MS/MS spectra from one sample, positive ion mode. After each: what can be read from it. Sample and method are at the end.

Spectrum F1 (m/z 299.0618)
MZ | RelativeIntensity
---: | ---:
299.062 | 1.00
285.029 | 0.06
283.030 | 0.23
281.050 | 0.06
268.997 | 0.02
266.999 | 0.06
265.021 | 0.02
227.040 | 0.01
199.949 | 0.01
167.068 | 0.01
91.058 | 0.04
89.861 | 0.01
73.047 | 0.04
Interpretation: Likely metal adduct ion. RT 8.1 min.

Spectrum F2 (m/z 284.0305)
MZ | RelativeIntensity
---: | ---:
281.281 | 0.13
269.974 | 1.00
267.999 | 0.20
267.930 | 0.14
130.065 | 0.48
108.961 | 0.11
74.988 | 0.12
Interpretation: Likely inorganic or metal-containing ion. A better scan would help confirm this. RT 8.1 min.

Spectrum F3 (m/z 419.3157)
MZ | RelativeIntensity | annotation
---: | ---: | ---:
300.234 | 0.04 | 
258.053 | 0.04 | 
157.956 | 0.05 | 
149.024 | 0.86 | C8H5O3+
98.911 | 0.05 | 
85.102 | 0.53 | C6H13+
71.086 | 1.00 | C5H11+
57.071 | 0.54 | C4H9+
50.960 | 0.04 | 
Interpretation: Likely formula C26H42O4 ([M+H]+, ion C26H43O4+). Class: Benzene and substituted derivatives. RT 8.1 min.
Possible structures for C26H42O4 [M+H]+ (probability): 30% Diisononyl phthalate, CC(C)CCCCCCOC(=O)c1ccccc1C(=O)OCCCCCCC(C)C; 5% Bis(3,5,5-trimethylhexyl) phthalate, CC(CCOC(=O)c1ccccc1C(=O)OCCC(C)CC(C)(C)C)CC(C)(C)C; 3% bis(2,4-dimethylheptyl) benzene-1,2-dicarboxylate, CCCC(C)CC(C)COC(=O)c1ccccc1C(=O)OCC(C)CC(C)CCC; 62% not listed

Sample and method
Source: Bacillus subtilis
Study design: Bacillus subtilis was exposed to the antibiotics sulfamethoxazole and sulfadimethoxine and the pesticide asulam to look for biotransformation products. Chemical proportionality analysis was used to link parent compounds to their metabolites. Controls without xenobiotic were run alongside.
Run details: treatment: sulfamethoxazole
Project: ChemProp2-Xenobiotic Metabolism
